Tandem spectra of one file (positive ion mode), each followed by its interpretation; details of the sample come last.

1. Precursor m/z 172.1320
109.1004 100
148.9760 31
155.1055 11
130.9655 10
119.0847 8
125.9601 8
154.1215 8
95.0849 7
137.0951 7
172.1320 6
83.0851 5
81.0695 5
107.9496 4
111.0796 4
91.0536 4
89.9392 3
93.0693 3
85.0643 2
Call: Ion C9H18NO2+, likely [M+NH4]+ of C9H14O2; structure open. Estimated probability 0.81. RT = 3.9 min.
Assigned peaks: 81.0695 = C6H9+ (loss of C3H9NO2) | 83.0851 = C6H11+ (loss of C3H7NO2) | 95.0849 = C7H11+ (loss of C2H7NO2) | 109.1004 = C8H13+ (loss of CH5NO2) | 119.0847 = C9H11+ (loss of 2 H2O + NH3) | 137.0951 = C9H13O+ (loss of H2O + NH3) | 154.1215 = C9H16NO+ (loss of H2O) | 155.1055 = C9H15O2+ (loss of NH3) | 172.1320 = C9H18NO2+ (precursor)

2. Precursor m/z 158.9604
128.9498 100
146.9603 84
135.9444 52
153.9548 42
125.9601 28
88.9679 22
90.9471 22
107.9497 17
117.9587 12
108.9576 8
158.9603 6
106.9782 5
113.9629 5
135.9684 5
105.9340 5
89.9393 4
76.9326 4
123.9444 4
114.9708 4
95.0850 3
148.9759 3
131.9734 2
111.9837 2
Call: Likely inorganic or metal-containing ion. Estimated probability 0.80. RT = 3.8 min

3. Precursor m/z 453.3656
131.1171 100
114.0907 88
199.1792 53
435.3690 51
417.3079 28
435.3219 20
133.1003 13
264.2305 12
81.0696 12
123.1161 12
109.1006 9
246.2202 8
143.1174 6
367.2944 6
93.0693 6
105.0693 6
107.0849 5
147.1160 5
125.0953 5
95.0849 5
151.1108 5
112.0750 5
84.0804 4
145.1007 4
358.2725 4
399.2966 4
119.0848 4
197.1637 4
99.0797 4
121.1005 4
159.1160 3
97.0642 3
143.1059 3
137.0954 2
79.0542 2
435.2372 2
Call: Candidate ion formulas, none certain: C26H49N2O4+, score 0.51. Under C26H49N2O4+: fragments: 358.2725 C23H36NO2+, 264.2305 C17H30NO+, 246.2202 C17H28N+, 199.1792 C11H23N2O+, 151.1108 C10H15O+, 147.1160 C11H15+, 145.1007 C11H13+, 143.1174 C7H15N2O+, 133.1003 C10H13+, 131.1171 C6H15N2O+, 125.0953 C8H13O+, 123.1161 C9H15+, 114.0907 C6H12NO+, 112.0750 C6H10NO+, 109.1006 C8H13+, 107.0849 C8H11+, 105.0693 C8H9+, 95.0849 C7H11+, 93.0693 C7H9+, 84.0804 C5H10N+, 81.0696 C6H9+. RT = 4.4 min

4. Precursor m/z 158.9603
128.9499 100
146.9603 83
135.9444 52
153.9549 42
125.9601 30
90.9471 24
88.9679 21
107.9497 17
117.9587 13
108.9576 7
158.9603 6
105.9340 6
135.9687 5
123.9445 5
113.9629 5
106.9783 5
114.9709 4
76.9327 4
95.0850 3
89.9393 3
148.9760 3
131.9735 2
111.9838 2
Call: Likely inorganic or metal-containing ion. Estimated probability 0.80. RT = 3.7 min

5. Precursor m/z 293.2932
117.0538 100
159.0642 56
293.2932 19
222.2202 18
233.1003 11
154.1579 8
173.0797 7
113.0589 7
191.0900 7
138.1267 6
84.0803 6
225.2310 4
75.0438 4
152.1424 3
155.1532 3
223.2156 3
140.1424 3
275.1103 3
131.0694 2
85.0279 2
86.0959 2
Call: Ion formula C19H37N2+; adduct and structure open. A better scan would help confirm this. Some main peaks are unassigned, so the spectrum may be mixed. RT = 4.3 min

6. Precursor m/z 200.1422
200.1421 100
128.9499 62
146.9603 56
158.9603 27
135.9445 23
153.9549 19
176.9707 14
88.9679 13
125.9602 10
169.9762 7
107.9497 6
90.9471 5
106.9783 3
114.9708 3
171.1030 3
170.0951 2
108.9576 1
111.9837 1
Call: Likely inorganic or metal-containing ion. Estimated probability 0.80. RT = 4.5 min

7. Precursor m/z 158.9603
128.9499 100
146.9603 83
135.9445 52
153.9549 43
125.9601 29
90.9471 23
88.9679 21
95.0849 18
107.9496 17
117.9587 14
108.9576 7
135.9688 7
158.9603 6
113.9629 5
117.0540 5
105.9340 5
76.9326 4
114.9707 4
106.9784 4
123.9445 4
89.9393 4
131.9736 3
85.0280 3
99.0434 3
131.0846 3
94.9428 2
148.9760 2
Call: Likely inorganic or metal-containing ion. Estimated probability 0.80. RT = 4.2 min

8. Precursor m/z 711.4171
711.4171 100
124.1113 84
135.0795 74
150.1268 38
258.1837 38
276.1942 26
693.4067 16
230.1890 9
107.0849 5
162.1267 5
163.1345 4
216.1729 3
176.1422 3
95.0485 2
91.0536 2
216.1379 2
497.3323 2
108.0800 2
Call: Losses from the precursor: H2O to 693.4067. Candidate ion formulas, none certain: C40H59N2O9+, score 0.68. Top candidate: [M+H]+ of C40H58N2O9. Under C40H59N2O9+: assigned ions: 693.4067 C40H57N2O8+, 276.1942 C17H26NO2+, 258.1837 C17H24NO+, 230.1890 C16H24N+, 162.1267 C11H16N+, 150.1268 C10H16N+, 135.0795 C9H11O+, 124.1113 C8H14N+, 107.0849 C8H11+. RT = 4.1 min

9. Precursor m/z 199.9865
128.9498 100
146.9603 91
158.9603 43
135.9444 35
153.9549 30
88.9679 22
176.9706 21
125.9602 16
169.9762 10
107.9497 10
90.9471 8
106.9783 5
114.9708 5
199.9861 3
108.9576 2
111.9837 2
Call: Likely inorganic or metal-containing ion. Estimated probability 0.80. RT = 3.8 min

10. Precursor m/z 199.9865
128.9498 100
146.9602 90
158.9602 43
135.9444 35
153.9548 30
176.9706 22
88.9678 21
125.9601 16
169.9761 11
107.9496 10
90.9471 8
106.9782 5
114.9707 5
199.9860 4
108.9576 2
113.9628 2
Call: Likely inorganic or metal-containing ion. Estimated probability 0.80. RT = 3.9 min

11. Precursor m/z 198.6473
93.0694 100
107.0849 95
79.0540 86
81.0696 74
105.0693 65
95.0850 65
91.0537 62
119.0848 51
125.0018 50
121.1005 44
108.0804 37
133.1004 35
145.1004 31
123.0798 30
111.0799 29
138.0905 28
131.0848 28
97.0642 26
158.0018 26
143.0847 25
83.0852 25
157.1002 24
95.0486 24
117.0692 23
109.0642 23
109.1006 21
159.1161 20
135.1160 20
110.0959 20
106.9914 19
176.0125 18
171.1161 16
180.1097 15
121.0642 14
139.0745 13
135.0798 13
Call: Unknown. RT = 4.6 min

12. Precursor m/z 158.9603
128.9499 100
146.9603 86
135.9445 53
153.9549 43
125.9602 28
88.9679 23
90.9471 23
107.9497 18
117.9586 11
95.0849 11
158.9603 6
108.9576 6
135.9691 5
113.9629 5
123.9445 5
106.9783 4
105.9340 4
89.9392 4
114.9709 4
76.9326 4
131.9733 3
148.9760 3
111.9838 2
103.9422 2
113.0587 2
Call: Likely inorganic or metal-containing ion. Estimated probability 0.80. RT = 3.9 min

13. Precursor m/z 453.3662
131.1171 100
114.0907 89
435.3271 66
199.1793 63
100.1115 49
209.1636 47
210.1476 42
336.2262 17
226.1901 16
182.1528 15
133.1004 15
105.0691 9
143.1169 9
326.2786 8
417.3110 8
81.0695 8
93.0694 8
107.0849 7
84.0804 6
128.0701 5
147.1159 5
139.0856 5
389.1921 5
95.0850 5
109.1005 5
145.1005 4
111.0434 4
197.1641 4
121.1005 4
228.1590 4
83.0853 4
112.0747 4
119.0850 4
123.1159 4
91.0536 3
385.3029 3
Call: Ion formula C26H49N2O4+; adduct and structure open. A better scan would help confirm this. Estimated probability 0.92. RT = 4.5 min.
Assigned peaks: 81.0695 = C6H9+ | 84.0804 = C5H10N+ | 93.0694 = C7H9+ | 95.0850 = C7H11+ | 100.1115 = C6H14N+ | 105.0691 = C8H9+ | 107.0849 = C8H11+ | 109.1005 = C8H13+ | 111.0434 = C6H7O2+ | 114.0907 = C6H12NO+ | 121.1005 = C9H13+ | 128.0701 = C6H10NO2+ | 131.1171 = C6H15N2O+ | 133.1004 = C10H13+ | 139.0856 = C7H11N2O+ | 143.1169 = C7H15N2O+ | 145.1005 = C11H13+ | 147.1159 = C11H15+ | 182.1528 = C11H20NO+ | 197.1641 = C11H21N2O+ | 199.1793 = C11H23N2O+ | 209.1636 = C12H21N2O+ | 210.1476 = C12H20NO2+

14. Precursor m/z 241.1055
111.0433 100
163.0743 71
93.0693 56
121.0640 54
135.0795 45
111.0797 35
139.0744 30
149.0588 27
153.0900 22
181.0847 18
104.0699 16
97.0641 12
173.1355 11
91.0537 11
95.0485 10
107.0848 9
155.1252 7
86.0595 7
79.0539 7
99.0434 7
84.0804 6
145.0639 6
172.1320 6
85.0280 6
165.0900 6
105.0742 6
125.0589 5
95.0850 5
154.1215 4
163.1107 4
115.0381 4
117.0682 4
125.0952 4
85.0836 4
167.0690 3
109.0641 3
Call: Ion C12H17O5+, likely [M+H]+ of C12H16O5; structure open. Estimated probability 0.90. RT = 3.9 min.
Assigned peaks: 79.0539 = C6H7+ (loss of C6H10O5) | 85.0280 = C4H5O2+ (loss of C8H12O3) | 91.0537 = C7H7+ (loss of C5H10O5) | 93.0693 = C7H9+ (loss of C5H8O5) | 95.0485 = C6H7O+ (loss of C6H10O4) | 95.0850 = C7H11+ (loss of C5H6O5) | 97.0641 = C6H9O+ (loss of C6H8O4) | 99.0434 = C5H7O2+ (loss of C7H10O3) | 107.0848 = C8H11+ (loss of C4H6O5) | 111.0433 = C6H7O2+ (loss of C6H10O3) | 111.0797 = C7H11O+ (loss of C5H6O4) | 115.0381 = C5H7O3+ (loss of C7H10O2) | 121.0640 = C8H9O+ (loss of C4H8O4) | 125.0589 = C7H9O2+ (loss of C5H8O3) | 135.0795 = C9H11O+ (loss of C3H6O4) | 139.0744 = C8H11O2+ (loss of C4H6O3) | 145.0639 = C10H9O+ (loss of C2H8O4) | 149.0588 = C9H9O2+ (loss of C3H8O3) | 153.0900 = C9H13O2+ (loss of C3H4O3) | 163.0743 = C10H11O2+ (loss of C2H6O3) | 163.1107 = C11H15O+ (loss of CH2O4) | 165.0900 = C10H13O2+ (loss of C2H4O3) | 181.0847 = C10H13O3+ (loss of C2H4O2)

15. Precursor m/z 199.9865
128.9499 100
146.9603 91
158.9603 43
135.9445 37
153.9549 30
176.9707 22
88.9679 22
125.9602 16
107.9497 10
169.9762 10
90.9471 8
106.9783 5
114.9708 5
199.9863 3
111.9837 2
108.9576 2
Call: Likely inorganic or metal-containing ion. Estimated probability 0.80. RT = 3.7 min

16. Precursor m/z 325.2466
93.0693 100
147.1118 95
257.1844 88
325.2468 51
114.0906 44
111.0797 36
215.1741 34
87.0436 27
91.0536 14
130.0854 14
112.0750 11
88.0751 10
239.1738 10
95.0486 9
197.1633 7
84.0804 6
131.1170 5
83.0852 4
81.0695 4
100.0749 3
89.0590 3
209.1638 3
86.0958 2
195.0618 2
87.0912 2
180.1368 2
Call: Ion C18H33N2O3+, likely [M+H]+ of C18H32N2O3; structure open. Estimated probability 0.85. RT = 3.8 min.
Assigned peaks: 81.0695 = C6H9+ | 83.0852 = C6H11+ | 84.0804 = C5H10N+ | 87.0436 = C4H7O2+ | 88.0751 = C4H10NO+ | 91.0536 = C7H7+ | 93.0693 = C7H9+ | 95.0486 = C6H7O+ | 111.0797 = C7H11O+ | 112.0750 = C6H10NO+ | 114.0906 = C6H12NO+ | 130.0854 = C6H12NO2+ (loss of C12H21NO) | 131.1170 = C6H15N2O+ (loss of C12H18O2) | 147.1118 = C6H15N2O2+ (loss of C12H18O) | 197.1633 = C11H21N2O+ (loss of C7H12O2) | 215.1741 = C11H23N2O2+ (loss of C7H10O) | 239.1738 = C13H23N2O2+ (loss of C5H10O) | 257.1844 = C13H25N2O3+ (loss of C5H8) | 325.2468 = C18H33N2O3+ (precursor)

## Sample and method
Source given for the study: environmental samples
Mass spectrometer: Q Exactive
Preparation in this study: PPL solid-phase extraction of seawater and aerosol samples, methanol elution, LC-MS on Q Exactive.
Sample metadata: time: bloom 1; extract: PPL solid-phase extraction, methanol elution
Data set: IIN - MART2018 Sea Spray Aerosol
